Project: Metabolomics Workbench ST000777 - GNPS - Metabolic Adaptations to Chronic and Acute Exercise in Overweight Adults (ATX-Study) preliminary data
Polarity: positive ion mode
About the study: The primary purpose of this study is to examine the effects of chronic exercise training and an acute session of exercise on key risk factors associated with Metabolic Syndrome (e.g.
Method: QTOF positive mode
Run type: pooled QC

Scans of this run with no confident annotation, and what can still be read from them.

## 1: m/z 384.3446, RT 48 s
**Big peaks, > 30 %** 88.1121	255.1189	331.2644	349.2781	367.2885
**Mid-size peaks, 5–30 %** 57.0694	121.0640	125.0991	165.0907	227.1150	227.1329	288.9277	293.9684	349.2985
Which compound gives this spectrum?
Best ion formula, uncertain: C23H46NO3+. This scan alone may not settle the call.

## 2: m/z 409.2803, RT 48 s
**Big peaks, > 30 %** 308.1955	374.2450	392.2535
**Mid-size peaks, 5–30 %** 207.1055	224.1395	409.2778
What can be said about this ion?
Best ion formula, uncertain: C21H37N4O4+.
Possible structures for C21H33N3O4 [M+NH4]+ (probability): CC(C)(C)C(=O)Nc1cc(NC(=O)C(C)(C)C)c(O)c(NC(=O)C(C)(C)C)c1 (in silico): 0.17; not listed: 0.83
Fragment ions: 224.1395: C11H18N3O2+; 374.2450: C21H32N3O3+ (H2O + NH3 lost); 392.2535: C21H34N3O4+ (NH3 lost); 409.2778: precursor

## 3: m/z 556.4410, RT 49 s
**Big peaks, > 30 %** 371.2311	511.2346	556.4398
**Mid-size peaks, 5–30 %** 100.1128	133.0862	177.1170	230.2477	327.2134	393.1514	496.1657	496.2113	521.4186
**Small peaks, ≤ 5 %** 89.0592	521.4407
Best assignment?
Low-mass fragments fit 100.1128 C6H14N+, 89.0592 C4H9O2+.
